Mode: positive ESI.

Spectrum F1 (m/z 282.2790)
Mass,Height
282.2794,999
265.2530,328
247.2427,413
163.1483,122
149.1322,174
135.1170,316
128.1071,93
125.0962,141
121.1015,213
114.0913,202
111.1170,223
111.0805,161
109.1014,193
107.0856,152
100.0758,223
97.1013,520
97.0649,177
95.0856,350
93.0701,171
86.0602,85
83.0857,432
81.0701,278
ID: Tentatively the lipid FA 18:1 amide (C18H35NO, [M+H]+). Elutes at 3 s.
Assigned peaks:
  81.0701 C6H9+
  83.0857 C6H11+
  86.0602 C4H8NO+
  93.0701 C7H9+
  95.0856 C7H11+
  97.0649 C6H9O+
  97.1013 C7H13+
  100.0758 C5H10NO+
  107.0856 C8H11+
  109.1014 C8H13+
  111.0805 C7H11O+
  111.1170 C8H15+
  114.0913 C6H12NO+
  121.1015 C9H13+
  125.0962 C8H13O+
  128.1071 C7H14NO+
  135.1170 C10H15+
  149.1322 C11H17+
  247.2427 C18H31+
  265.2530 C18H33O+
  282.2794 C18H36NO+ precursor

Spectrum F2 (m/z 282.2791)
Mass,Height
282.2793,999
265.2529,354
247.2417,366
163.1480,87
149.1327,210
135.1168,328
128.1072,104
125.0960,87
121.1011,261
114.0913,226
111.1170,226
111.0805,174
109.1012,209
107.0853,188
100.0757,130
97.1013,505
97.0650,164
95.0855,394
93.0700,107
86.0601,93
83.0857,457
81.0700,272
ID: Tentatively the lipid FA 18:1 amide (C18H35NO, [M+H]+). Elutes at 14 s.
Assigned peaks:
  81.0700 C6H9+
  83.0857 C6H11+
  86.0601 C4H8NO+
  93.0700 C7H9+
  95.0855 C7H11+
  97.0650 C6H9O+
  97.1013 C7H13+
  100.0757 C5H10NO+
  107.0853 C8H11+
  109.1012 C8H13+
  111.0805 C7H11O+
  111.1170 C8H15+
  114.0913 C6H12NO+
  121.1011 C9H13+
  125.0960 C8H13O+
  128.1072 C7H14NO+
  135.1168 C10H15+
  149.1327 C11H17+
  247.2417 C18H31+
  265.2529 C18H33O+
  282.2793 C18H36NO+ precursor

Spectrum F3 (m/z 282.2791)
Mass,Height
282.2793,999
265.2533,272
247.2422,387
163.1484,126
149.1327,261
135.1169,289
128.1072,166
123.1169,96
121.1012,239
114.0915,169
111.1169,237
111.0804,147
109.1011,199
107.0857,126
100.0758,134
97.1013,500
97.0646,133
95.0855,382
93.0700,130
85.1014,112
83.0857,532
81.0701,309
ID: Tentatively the lipid FA 18:1 amide (C18H35NO, [M+H]+). Elutes at 19 s.
Assigned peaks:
  81.0701 C6H9+
  83.0857 C6H11+
  85.1014 C6H13+
  93.0700 C7H9+
  95.0855 C7H11+
  97.0646 C6H9O+
  97.1013 C7H13+
  100.0758 C5H10NO+
  107.0857 C8H11+
  109.1011 C8H13+
  111.0804 C7H11O+
  111.1169 C8H15+
  114.0915 C6H12NO+
  121.1012 C9H13+
  123.1169 C9H15+
  128.1072 C7H14NO+
  135.1169 C10H15+
  149.1327 C11H17+
  247.2422 C18H31+
  265.2533 C18H33O+
  282.2793 C18H36NO+ precursor

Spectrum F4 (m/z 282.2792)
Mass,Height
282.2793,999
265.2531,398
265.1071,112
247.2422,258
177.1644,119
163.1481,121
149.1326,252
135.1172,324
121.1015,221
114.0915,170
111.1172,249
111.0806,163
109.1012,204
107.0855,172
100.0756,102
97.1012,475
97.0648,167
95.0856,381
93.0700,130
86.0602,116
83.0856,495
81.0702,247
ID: Tentatively the lipid FA 18:1 amide (C18H35NO, [M+H]+). Elutes at 30 s.
Assigned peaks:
  81.0702 C6H9+
  83.0856 C6H11+
  86.0602 C4H8NO+
  93.0700 C7H9+
  95.0856 C7H11+
  97.0648 C6H9O+
  97.1012 C7H13+
  100.0756 C5H10NO+
  107.0855 C8H11+
  109.1012 C8H13+
  111.0806 C7H11O+
  111.1172 C8H15+
  114.0915 C6H12NO+
  121.1015 C9H13+
  135.1172 C10H15+
  149.1326 C11H17+
  247.2422 C18H31+
  265.2531 C18H33O+
  282.2793 C18H36NO+ precursor

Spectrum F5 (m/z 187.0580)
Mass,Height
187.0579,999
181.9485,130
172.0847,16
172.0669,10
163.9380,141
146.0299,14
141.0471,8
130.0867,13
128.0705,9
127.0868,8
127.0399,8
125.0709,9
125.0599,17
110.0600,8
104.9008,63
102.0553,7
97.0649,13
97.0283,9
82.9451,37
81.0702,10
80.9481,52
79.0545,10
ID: Tentative composition C6H12NaO5+. Elutes at 39 s.

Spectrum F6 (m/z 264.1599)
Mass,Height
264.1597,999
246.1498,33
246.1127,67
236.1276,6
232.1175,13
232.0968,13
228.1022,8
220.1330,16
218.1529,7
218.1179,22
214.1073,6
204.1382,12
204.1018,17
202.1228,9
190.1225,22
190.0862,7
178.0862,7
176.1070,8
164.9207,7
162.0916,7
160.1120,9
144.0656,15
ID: The ion is C15H22NO3+. Elutes at 42 s.
Assigned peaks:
  144.0656 C6H10NO3+
  160.1120 C11H14N+
  162.0916 C10H12NO+
  176.1070 C11H14NO+
  178.0862 C10H12NO2+
  190.0862 C11H12NO2+
  190.1225 C12H16NO+
  202.1228 C13H16NO+
  204.1018 C12H14NO2+
  204.1382 C13H18NO+
  218.1179 C13H16NO2+
  220.1330 C13H18NO2+
  236.1276 C13H18NO3+
  246.1498 C15H20NO2+
  264.1597 C15H22NO3+ precursor

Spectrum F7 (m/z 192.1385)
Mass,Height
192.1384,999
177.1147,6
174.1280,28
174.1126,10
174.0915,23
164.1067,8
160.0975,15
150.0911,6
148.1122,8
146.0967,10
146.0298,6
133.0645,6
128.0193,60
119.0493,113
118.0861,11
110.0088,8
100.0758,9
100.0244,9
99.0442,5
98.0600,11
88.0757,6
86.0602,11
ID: Likely DEET, CCN(CC)C(=O)c1cccc(C)c1 or a close isomer (C12H17NO, [M+H]+). A better scan would help confirm this. Elutes at 42 s.
Ranked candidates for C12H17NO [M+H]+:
  0.46 DEET, CCN(CC)C(=O)c1cccc(C)c1
  0.04 N,N-diethyl-4-methylbenzamide, CCN(CC)C(=O)c1ccc(C)cc1
  0.50 none of these
Assigned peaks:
  86.0602 C4H8NO+
  88.0757 C4H10NO+
  98.0600 C5H8NO+
  100.0758 C5H10NO+
  119.0493 C8H7O+
  133.0645 C9H9O+
  146.0967 C10H12N+
  148.1122 C10H14N+
  150.0911 C9H12NO+
  164.1067 C10H14NO+
  174.1280 C12H16N+
  192.1384 C12H18NO+ precursor

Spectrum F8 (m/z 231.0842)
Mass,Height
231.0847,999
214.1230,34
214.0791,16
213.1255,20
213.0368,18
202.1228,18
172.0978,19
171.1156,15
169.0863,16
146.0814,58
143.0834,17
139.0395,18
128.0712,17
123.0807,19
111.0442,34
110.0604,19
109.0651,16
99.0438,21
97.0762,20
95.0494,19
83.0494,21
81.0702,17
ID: Tentative composition C8H16NaO6+. A better scan would help confirm this. Elutes at 47 s.

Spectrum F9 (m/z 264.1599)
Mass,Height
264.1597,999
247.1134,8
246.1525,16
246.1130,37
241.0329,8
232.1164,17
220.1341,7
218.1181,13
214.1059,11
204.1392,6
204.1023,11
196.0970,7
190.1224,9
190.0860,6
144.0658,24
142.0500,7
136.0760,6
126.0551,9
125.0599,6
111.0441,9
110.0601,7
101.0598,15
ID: Tentative composition C15H22NO3+. Elutes at 48 s.
Assigned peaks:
  101.0598 C5H9O2+
  110.0601 C6H8NO+
  111.0441 C6H7O2+
  125.0599 C7H9O2+
  126.0551 C6H8NO2+
  136.0760 C8H10NO+
  142.0500 C6H8NO3+
  144.0658 C6H10NO3+
  190.0860 C11H12NO2+
  190.1224 C12H16NO+
  196.0970 C10H14NO3+
  204.1023 C12H14NO2+
  204.1392 C13H18NO+
  218.1181 C13H16NO2+
  220.1341 C13H18NO2+
  264.1597 C15H22NO3+ precursor

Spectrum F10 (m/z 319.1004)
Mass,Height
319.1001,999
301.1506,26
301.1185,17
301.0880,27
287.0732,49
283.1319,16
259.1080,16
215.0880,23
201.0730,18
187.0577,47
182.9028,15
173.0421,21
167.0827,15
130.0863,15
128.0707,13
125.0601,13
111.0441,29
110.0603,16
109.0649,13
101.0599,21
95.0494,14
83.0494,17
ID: Mass differences fit CH4O to 287.0732, C5H8O4 to 187.0577, C6H10O4 to 173.0421. Small ions: 130.0863 C6H12NO2+, 128.0707 C6H10NO2+, 125.0601 C7H9O2+, 111.0441 C6H7O2+, 110.0603 C6H8NO+, 109.0649 C7H9O+, 101.0599 C5H9O2+, 95.0494 C6H7O+, 83.0494 C5H7O+. Elutes at 49 s.

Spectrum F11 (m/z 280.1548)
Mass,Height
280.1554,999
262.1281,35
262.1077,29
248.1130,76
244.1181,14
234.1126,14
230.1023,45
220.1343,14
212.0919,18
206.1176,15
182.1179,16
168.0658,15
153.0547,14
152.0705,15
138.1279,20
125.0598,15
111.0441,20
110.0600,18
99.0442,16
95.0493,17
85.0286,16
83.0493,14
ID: The ion is C15H22NO4+. A better scan would help confirm this. Elutes at 50 s.
Assigned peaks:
  83.0493 C5H7O+
  85.0286 C4H5O2+
  95.0493 C6H7O+
  99.0442 C5H7O2+
  110.0600 C6H8NO+
  111.0441 C6H7O2+
  125.0598 C7H9O2+
  138.1279 C9H16N+
  152.0705 C8H10NO2+
  153.0547 C8H9O3+
  168.0658 C8H10NO3+
  182.1179 C10H16NO2+
  206.1176 C12H16NO2+
  212.0919 C10H14NO4+
  220.1343 C13H18NO2+
  234.1126 C13H16NO3+
  280.1554 C15H22NO4+ precursor

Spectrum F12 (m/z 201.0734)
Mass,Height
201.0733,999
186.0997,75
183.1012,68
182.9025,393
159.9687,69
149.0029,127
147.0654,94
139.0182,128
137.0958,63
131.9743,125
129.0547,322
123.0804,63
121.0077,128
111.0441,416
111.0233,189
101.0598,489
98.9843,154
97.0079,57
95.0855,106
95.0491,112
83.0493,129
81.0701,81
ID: Likely formula C7H14O5 ([M+Na]+, ion C7H14NaO5+). A better scan would help confirm this. Elutes at 52 s.
Assigned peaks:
  81.0701 C6H9+
  83.0493 C5H7O+
  95.0491 C6H7O+
  101.0598 C5H9O2+
  111.0441 C6H7O2+
  129.0547 C6H9O3+
  147.0654 C6H11O4+
  201.0733 C7H14NaO5+ precursor

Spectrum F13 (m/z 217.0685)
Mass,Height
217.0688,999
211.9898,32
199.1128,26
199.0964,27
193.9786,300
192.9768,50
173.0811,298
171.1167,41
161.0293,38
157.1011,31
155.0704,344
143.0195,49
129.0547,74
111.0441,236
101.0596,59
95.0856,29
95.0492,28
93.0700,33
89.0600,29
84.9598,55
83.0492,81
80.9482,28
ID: Likely formula C7H14O6 ([M+Na]+, ion C7H14NaO6+). Elutes at 52 s.

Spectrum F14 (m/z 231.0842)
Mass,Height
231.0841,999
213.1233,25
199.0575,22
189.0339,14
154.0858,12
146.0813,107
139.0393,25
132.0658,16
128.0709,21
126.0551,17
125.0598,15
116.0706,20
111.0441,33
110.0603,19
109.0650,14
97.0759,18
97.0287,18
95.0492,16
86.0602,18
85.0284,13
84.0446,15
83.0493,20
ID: Tentative composition C8H16NaO6+. Elutes at 53 s.

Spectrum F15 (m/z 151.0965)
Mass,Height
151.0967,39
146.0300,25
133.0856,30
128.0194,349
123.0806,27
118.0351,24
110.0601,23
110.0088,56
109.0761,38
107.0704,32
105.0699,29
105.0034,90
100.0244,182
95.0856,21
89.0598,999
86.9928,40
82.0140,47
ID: [M+H]+ of C6H14O4, probably Triethylene glycol, OCCOCCOCCO. Likely class: Organooxygen compounds. Elutes at 66 s.
Ranked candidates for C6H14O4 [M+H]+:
  0.80 Triethylene glycol, OCCOCCOCCO
  0.20 none of these
Assigned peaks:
  89.0598 C4H9O2+ (piece *CCOCCO)
  151.0967 C6H15O4+ precursor

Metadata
Source given for the study: environmental samples
Mass spectrometer: Q Exactive
Study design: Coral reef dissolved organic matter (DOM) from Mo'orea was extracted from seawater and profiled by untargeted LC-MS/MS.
Material: seawater DOM (PPL extract)
Method: Q Exactive LC-MS/MS, PPL extract
Setting: coral reef, Mo'orea
Project: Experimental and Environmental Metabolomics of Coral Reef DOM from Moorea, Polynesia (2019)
